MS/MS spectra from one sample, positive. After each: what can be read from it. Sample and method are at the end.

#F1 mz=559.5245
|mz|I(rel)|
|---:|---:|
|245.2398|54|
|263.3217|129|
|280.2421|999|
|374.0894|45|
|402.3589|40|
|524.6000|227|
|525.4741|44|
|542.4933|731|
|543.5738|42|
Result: Ion formula probably C36H67N2O2+. Another ion of the same compound would help confirm this. RT = 26.8 min

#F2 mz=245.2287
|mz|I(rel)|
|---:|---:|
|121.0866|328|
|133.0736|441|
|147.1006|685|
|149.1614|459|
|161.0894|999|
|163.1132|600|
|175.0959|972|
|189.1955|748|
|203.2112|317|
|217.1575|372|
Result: The ion is C18H29+. A better scan would help confirm this. Much of the strong signal is not assigned to this ion. RT = 26.8 min

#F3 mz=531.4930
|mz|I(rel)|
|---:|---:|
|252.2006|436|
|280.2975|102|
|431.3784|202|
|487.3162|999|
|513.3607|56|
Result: Ion formula probably C34H63N2O2+. A better scan would help confirm this. Much of the strong signal is not assigned to this ion. RT = 26.9 min

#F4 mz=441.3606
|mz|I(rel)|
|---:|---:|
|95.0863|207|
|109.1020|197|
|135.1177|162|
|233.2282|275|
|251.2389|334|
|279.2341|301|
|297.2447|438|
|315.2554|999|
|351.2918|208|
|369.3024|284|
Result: Ranked ion formulas (unconfirmed): C26H49O5+, score 0.88. The first would be C26H48O5 as [M+H]+. If C26H49O5+: peaks explained: 369.3024 C22H41O4+, 351.2918 C22H39O3+, 315.2554 C18H35O4+, 297.2447 C18H33O3+, 279.2341 C18H31O2+, 251.2389 C17H31O+, 233.2282 C17H29+, 135.1177 C10H15+, 109.1020 C8H13+, 95.0863 C7H11+. RT = 27.1 min

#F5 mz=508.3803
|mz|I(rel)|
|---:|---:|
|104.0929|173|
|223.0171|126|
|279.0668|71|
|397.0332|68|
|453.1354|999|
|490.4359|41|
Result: Ion formula probably C26H55NO6P+. Much of the strong signal is not assigned to this ion. RT = 27.2 min

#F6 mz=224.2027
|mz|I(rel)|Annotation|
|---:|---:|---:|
|95.0864|67|C7H11+|
|109.1021|103|C8H13+|
|114.0923|52|C6H12NO+|
|123.1178|72|C9H15+|
|128.1080|72|C7H14NO+|
|142.1238|44|C8H16NO+|
|165.1651|54|C12H21+|
|189.1653|403|C14H21+|
|207.1760|423|C14H23O+|
|224.2027|999|C14H26NO+ precursor|
Result: Tentatively the lipid FA 14:2 amide (C14H25NO, [M+H]+). (p = 0.75). RT = 27.2 min

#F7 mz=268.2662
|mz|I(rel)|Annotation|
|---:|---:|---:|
|95.0865|71|C7H11+|
|97.1021|128|C7H13+|
|111.1179|79|C8H15+|
|114.0924|108|C6H12NO+|
|128.1081|90|C7H14NO+|
|135.1180|93|C10H15+|
|149.1338|92||
|233.2285|317|C17H29+|
|251.2393|286|C17H31O+|
|268.2659|999|C17H34NO+ precursor|
Result: Tentatively the lipid FA 17:1 amide (C17H33NO, [M+H]+). (p = 0.60). RT = 27.3 min

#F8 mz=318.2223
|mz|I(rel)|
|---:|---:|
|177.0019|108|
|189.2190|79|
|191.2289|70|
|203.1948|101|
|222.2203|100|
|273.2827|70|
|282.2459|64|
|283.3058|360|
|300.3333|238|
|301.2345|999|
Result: Ion formula probably C18H33KNO+. Another ion of the same compound would help confirm this. Much of the strong signal is not assigned to this ion. RT = 27.4 min

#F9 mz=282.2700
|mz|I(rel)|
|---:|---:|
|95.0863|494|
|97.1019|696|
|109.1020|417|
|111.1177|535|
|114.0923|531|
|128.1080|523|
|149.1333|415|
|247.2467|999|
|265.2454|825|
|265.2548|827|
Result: No confident match or formula. RT = 27.4 min

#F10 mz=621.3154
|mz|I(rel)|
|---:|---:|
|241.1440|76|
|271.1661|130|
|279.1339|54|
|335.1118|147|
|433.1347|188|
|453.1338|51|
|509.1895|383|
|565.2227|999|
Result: The ion is C33H51O7P2+. A better scan would help confirm this. RT = 27.6 min

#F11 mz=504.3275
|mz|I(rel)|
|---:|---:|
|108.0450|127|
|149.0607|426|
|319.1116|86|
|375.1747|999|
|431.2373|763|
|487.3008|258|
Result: Mass differences fit NH3 to 487.3008. By mass alone: 108.0450 C6H6NO+. Ranked ion formulas (unconfirmed): C31H42N3O3+, score 0.18. RT = 27.7 min

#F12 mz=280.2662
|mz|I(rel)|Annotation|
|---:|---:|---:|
|95.0863|135|C7H11+|
|97.1021|78|C7H13+|
|109.1021|140|C8H13+|
|114.0923|74|C6H12NO+|
|123.1178|99|C9H15+|
|149.1335|75|C11H17+|
|165.1651|86|C12H21+|
|245.2285|486|C18H29+|
|263.2390|710|C18H31O+|
|280.2659|999|C18H34NO+ precursor|
Result: Tentatively the lipid FA 18:2 amide (C18H33NO, [M+H]+). (p = 0.65). RT = 27.7 min

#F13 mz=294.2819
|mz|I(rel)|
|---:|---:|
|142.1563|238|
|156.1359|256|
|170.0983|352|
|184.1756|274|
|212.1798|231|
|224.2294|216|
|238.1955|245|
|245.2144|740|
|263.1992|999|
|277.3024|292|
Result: The ion is C19H36NO+. A better scan would help confirm this. Much of the strong signal is not assigned to this ion. RT = 27.8 min

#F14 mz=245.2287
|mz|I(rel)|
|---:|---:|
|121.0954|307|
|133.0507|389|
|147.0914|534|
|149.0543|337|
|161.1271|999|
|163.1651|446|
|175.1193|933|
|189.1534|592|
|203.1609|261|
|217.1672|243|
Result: Ion formula probably C18H29+. A better scan would help confirm this. Much of the strong signal is not assigned to this ion. RT = 27.9 min

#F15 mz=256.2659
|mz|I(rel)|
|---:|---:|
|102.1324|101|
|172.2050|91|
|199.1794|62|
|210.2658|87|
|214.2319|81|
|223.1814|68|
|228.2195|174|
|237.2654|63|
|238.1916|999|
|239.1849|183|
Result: Ion formula probably C16H34NO+. RT = 27.9 min

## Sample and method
Sample origin: Mus musculus
Acquired on: LTQ Orbitrap Velos
Preparation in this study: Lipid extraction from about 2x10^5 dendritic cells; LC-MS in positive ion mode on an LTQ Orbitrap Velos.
This injection: treatment: mock inoculum; time: 12 h; material: dendritic cells; method: lipidomics, positive mode, LTQ Orbitrap Velos
Data set: Mouse dendritic cell lipidome response to wild-type West Nile virus (WNV-NY)
Keywords: omics, proteomics, West Nile virus
MassIVE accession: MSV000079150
